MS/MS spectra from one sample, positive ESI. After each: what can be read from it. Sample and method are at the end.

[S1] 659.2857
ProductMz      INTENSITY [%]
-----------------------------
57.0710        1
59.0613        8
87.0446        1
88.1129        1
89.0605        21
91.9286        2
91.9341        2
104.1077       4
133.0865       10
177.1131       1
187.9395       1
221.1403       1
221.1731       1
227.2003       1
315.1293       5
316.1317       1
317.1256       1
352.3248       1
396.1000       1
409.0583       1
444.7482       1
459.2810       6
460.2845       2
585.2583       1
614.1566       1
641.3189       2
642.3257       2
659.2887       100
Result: Tentatively CC(C)(C)c1ccc(OP2(=O)OCC3(CO2)COP(=O)(Oc2ccc(C(C)(C)C)cc2C(C)(C)C)OC3)c(C(C)(C)C)c1 (C33H50O8P2, [M+Na]+). Another ion of the same compound would help confirm this. Elutes at 246 s.
Fragment ions: m/z 87.0446 C4H7O2+; m/z 227.2003 C14H27O2+; m/z 659.2887 C33H50NaO8P2+ precursor

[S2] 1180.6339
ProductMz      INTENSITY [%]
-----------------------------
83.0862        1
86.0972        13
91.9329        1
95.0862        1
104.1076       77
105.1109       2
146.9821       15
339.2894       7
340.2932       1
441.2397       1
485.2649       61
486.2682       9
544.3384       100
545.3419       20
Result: Small ions: 104.1076 C5H14NO+, 86.0972 C5H12N+. Possible markers: 104.1076 (choline). Elutes at 247 s.

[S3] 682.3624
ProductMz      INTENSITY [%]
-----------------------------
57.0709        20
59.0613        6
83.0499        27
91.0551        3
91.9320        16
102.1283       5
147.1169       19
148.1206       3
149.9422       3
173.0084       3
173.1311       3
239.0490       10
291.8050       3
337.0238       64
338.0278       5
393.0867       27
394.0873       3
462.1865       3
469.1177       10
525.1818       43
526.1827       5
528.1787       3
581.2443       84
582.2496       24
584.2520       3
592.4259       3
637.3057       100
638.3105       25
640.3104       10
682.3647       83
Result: Precursor loses C2H7N to 637.3057. Small ions: 59.0613 C2H7N2+, 57.0709 C4H9+. Elutes at 247 s.

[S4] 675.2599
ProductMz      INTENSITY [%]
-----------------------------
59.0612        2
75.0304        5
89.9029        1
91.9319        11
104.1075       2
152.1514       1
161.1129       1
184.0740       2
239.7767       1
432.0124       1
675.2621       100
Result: Tentative composition C33H50KO8P2+. Another ion of the same compound would help confirm this. Elutes at 247 s.

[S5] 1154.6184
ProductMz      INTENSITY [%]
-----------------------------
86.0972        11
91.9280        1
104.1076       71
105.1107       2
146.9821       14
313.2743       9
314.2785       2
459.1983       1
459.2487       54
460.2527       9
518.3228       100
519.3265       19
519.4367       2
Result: Small ions: 104.1076 C5H14NO+, 86.0972 C5H12N+. Possible markers: 104.1076 (choline). Elutes at 247 s.

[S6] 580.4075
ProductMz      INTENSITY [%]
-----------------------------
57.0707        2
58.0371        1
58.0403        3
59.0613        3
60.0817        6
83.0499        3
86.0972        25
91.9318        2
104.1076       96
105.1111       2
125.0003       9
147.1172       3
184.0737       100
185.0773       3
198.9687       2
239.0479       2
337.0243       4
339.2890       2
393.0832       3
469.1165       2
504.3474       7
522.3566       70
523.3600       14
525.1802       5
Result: Tentative composition C28H59N3O7P+. Class: Glycerophospholipids. Elutes at 248 s.
Fragment ions: m/z 60.0817 C3H10N+; m/z 86.0972 C5H12N+; m/z 104.1076 C5H14NO+; m/z 125.0003 C2H6O4P+; m/z 504.3474 C26H51NO6P+ (C2H8N2O lost); m/z 522.3566 C26H53NO7P+ (C2H6N2 lost)

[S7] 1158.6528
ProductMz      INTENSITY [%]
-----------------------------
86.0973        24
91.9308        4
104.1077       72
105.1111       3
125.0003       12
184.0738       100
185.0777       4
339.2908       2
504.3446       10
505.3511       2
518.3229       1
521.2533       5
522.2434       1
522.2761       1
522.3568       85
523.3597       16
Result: Small ions: 104.1077 C5H14NO+, 86.0973 C5H12N+. Possible markers: 104.1077 (choline). Elutes at 248 s.

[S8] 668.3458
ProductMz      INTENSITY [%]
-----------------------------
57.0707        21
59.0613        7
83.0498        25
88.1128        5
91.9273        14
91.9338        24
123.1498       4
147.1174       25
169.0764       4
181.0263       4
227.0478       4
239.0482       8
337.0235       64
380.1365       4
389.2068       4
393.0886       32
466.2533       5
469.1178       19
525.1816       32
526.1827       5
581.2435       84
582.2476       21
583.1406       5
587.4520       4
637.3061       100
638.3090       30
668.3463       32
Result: Precursor loses CH5N to 637.3061. Small ions: 147.1174 C11H15+, 88.1128 C5H14N+, 59.0613 C2H7N2+, 57.0707 C4H9+. Elutes at 248 s.

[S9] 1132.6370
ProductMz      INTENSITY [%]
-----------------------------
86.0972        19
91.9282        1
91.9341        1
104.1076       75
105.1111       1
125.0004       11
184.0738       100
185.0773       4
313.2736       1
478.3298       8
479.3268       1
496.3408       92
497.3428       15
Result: Small ions: 104.1076 C5H14NO+, 86.0972 C5H12N+. Possible markers: 104.1076 (choline). Elutes at 248 s.

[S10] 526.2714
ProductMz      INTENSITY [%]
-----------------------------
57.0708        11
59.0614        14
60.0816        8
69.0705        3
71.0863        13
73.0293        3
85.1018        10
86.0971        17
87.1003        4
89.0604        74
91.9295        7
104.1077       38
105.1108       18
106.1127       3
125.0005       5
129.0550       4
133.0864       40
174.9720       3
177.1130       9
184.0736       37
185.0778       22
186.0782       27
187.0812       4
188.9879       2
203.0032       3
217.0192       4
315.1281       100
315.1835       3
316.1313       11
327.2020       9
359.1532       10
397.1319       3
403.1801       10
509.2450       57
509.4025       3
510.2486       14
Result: Precursor loses NH3 to 509.2450. Small ions: 104.1077 C5H14NO+, 89.0604 C4H9O2+, 86.0971 C5H12N+, 85.1018 C6H13+, 71.0863 C5H11+, 60.0816 C3H10N+, 59.0614 C2H7N2+, 57.0708 C4H9+. Possible markers: 104.1077 (choline), 89.0604 (polyethylene glycol unit). Elutes at 250 s.

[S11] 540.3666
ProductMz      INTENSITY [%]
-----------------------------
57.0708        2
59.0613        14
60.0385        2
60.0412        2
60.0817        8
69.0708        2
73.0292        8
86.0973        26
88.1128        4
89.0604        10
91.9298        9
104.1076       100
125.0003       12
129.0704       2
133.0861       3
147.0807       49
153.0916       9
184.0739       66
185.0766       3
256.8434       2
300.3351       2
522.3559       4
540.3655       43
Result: A weak lead: LPC 18:0;O, C26H54NO8P, [M+H]+. Elutes at 251 s.
Fragment ions: m/z 60.0817 C3H10N+; m/z 73.0292 C3H5O2+; m/z 86.0973 C5H12N+; m/z 89.0604 C4H9O2+; m/z 104.1076 C5H14NO+; m/z 125.0003 C2H6O4P+; m/z 147.0807 C10H11O+; m/z 153.0916 C9H13O2+; m/z 540.3655 C26H55NO8P+ precursor

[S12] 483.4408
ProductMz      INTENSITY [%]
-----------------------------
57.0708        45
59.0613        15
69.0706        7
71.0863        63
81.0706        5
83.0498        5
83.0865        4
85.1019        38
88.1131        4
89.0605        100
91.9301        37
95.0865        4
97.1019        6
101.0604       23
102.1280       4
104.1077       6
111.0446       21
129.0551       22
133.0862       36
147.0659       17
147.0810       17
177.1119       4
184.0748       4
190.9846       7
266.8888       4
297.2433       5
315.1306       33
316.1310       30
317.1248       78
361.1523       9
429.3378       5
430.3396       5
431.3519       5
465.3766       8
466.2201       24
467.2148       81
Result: Tentative composition C30H59O4+. Class: Fatty Acyls. Elutes at 252 s.
Ranked candidates for C30H58O4 [M+H]+: didodecyl hexanedioate, CCCCCCCCCCCCOC(=O)CCCCC(=O)OCCCCCCCCCCCC, p=5%; bis(10-methylundecyl) hexanedioate, CC(C)CCCCCCCCCOC(=O)CCCCC(=O)OCCCCCCCCCC(C)C, p=5%; none of these, p=90%
Fragment ions: m/z 57.0708 C4H9+; m/z 69.0706 C5H9+; m/z 71.0863 C5H11+; m/z 81.0706 C6H9+; m/z 83.0498 C5H7O+; m/z 85.1019 C6H13+; m/z 95.0865 C7H11+; m/z 97.1019 C7H13+; m/z 101.0604 C5H9O2+; m/z 111.0446 C6H7O2+; m/z 129.0551 C6H9O3+; m/z 147.0659 C6H11O4+; m/z 147.0810 C10H11O+; m/z 297.2433 C18H33O3+

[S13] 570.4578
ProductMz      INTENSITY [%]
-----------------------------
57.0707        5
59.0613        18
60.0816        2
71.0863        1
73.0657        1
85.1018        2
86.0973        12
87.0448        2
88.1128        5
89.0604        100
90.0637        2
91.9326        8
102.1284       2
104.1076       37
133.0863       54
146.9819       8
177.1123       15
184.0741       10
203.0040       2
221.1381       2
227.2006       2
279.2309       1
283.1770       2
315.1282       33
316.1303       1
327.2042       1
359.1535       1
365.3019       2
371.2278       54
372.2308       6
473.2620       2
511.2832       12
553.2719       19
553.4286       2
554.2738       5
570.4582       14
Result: Tentative composition C29H64NO9+. Elutes at 252 s.
Fragment ions: m/z 57.0707 C4H9+; m/z 89.0604 C4H9O2+; m/z 133.0863 C6H13O3+; m/z 177.1123 C8H17O4+; m/z 371.2278 C16H35O9+; m/z 570.4582 C29H64NO9+ precursor

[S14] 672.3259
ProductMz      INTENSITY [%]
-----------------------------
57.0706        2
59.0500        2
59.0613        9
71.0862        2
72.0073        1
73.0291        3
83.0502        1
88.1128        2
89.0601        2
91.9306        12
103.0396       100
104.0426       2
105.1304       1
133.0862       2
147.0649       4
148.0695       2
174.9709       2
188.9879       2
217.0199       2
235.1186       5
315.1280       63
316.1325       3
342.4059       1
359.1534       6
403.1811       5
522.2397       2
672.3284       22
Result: Small ions: 103.0396 C4H7O3+, 59.0613 C2H7N2+. Elutes at 253 s.

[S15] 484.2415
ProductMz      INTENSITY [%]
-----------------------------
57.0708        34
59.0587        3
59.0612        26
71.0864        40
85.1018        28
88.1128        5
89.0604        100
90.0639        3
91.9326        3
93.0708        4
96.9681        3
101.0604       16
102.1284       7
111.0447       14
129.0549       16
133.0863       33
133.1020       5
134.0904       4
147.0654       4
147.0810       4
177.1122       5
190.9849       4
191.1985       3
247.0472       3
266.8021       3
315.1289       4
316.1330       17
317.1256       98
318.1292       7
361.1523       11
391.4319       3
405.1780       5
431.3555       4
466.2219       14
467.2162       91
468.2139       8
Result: Tentative formulas, best first: C21H34N5O8+, score 0.20; C24H35N3NaO6+, score 0.09. Precursor loses NH3 to 467.2162. Small ions: 133.1020 C10H13+, 102.1284 C6H16N+, 89.0604 C4H9O2+, 85.1018 C6H13+, 71.0864 C5H11+, 59.0612 C2H7N2+, 57.0708 C4H9+. Possible markers: 89.0604 (polyethylene glycol unit). Elutes at 253 s.

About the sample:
Sample origin: Homo sapiens
Acquired on: Q-Exactive
Study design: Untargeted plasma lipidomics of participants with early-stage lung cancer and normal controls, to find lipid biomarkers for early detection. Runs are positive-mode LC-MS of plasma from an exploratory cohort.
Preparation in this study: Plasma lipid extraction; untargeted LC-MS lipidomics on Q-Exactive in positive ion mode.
Clinical group: normal control
Method: positive mode LC-MS, Q-Exactive
Material: plasma
Dataset: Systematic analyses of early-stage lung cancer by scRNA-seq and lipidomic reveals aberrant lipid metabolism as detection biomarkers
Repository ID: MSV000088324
